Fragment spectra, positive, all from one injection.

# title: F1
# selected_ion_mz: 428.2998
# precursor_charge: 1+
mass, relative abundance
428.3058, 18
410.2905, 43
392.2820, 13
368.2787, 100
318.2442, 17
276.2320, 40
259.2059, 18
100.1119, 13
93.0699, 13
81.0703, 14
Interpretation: Tentative composition C23H42NO6+. (p = 0.66). tR 5.3 min.
Peak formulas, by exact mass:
428.3058 = C23H42NO6+ (precursor)
410.2905 = C23H40NO5+ (H2O lost)
368.2787 = C21H38NO4+ (C2H4O2 lost)
276.2320 = C18H30NO+ (C5H12O5 lost)
100.1119 = C6H14N+
93.0699 = C7H9+
81.0703 = C6H9+

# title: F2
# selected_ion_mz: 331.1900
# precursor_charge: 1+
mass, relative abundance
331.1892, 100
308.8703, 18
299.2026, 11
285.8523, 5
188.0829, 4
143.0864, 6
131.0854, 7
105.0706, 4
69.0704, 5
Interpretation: Tentative composition C20H27O4+. tR 5.7 min.

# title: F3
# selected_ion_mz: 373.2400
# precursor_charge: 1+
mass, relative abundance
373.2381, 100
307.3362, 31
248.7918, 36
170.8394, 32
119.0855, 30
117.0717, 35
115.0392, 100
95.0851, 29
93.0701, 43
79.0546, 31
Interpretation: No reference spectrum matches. No formula scored well. Fragments with one fitting formula: 119.0855 C9H11+, 115.0392 C5H7O3+, 95.0851 C7H11+, 93.0701 C7H9+, 79.0546 C6H7+. tR 5.8 min.

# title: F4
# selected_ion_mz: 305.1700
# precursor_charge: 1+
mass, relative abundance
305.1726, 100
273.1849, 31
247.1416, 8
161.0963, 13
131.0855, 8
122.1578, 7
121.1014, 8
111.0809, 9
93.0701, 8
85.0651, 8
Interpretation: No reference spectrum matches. No formula scored well. Fragments with one fitting formula: 131.0855 C10H11+, 121.1014 C9H13+, 111.0809 C7H11O+, 93.0701 C7H9+, 85.0651 C5H9O+. tR 5.9 min.

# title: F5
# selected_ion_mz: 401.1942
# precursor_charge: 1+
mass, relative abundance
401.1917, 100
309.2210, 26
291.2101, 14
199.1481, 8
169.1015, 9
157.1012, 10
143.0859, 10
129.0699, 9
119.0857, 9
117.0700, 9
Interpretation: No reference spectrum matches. No formula scored well. Fragments with one fitting formula: 169.1015 C13H13+, 157.1012 C12H13+, 143.0859 C11H11+, 129.0699 C10H9+, 119.0857 C9H11+, 117.0700 C9H9+. tR 5.9 min.

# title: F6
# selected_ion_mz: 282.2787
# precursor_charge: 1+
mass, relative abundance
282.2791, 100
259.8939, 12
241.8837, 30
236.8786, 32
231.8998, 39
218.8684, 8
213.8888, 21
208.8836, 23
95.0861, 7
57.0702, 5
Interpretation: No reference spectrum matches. No formula scored well. Fragments with one fitting formula: 57.0702 C4H9+. tR 6.2 min.

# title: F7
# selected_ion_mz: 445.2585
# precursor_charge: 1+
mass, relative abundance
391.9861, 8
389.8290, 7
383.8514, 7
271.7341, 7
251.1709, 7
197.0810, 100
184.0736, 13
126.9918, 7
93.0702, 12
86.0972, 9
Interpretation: Composition C26H37O6+; not identified further. A better scan would help confirm this. (p = 0.94). tR 6.8 min.
Peak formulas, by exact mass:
197.0810 = C10H13O4+
184.0736 = C9H12O4+•
93.0702 = C7H9+

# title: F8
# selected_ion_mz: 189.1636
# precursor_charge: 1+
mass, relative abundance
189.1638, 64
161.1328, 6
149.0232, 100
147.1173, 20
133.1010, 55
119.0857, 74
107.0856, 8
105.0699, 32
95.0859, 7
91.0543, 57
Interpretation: Composition C14H21+; not identified further. (p = 1.00). tR 6.8 min.
Peak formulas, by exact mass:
189.1638 = C14H21+ (precursor)
161.1328 = C12H17+ (C2H4 lost)
147.1173 = C11H15+ (C3H6 lost)
133.1010 = C10H13+ (C4H8 lost)
119.0857 = C9H11+ (C5H10 lost)
107.0856 = C8H11+ (C6H10 lost)
105.0699 = C8H9+ (C6H12 lost)
95.0859 = C7H11+ (C7H10 lost)
91.0543 = C7H7+ (C7H14 lost)
Ranked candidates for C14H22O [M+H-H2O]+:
C=C(C)C1CCC2(C)CCC(O)C=C2C1 (0.09)
CC1(O)CCC2C=CCC3C(C21)C3(C)C (in silico) (0.03)
CC1=CC2(C=CC(C)O2)C(C(C)C)CC1 (0.03)
other (0.85)

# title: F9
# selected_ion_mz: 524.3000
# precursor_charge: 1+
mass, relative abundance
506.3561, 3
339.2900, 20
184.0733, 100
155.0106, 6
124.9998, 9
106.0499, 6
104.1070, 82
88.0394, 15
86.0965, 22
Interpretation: A weak lead: LPS 18:1, C24H46NO9P, [M+H]+. A better scan would help confirm this. (p = 0.69). tR 6.8 min.
Peak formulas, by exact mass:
339.2900 = C21H39O3+ (C3H8NO6P lost)
184.0733 = C5H15NO4P+
155.0106 = C3H8O5P+
124.9998 = C2H6O4P+
106.0499 = C3H8NO3+
104.1070 = C5H14NO+
88.0394 = C3H6NO2+
86.0965 = C5H12N+

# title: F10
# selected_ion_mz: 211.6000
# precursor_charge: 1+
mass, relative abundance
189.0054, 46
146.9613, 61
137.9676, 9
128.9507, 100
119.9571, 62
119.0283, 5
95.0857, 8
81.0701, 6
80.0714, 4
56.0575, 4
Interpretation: Likely inorganic or metal-containing ion. (p = 0.65). tR 7.0 min.

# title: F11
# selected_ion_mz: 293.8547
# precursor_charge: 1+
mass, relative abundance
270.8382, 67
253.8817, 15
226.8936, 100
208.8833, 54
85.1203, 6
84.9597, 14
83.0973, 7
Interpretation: Likely inorganic or metal-containing ion. (p = 0.80). tR 12.0 min.

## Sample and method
Source: Mus musculus
Mass spectrometer: Q Exactive
Sex: female
Material: kidney
Extract: methanol-water (1:1)
Method: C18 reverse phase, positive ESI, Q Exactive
Project: ABX 3D Mouse Plates 17-21
MassIVE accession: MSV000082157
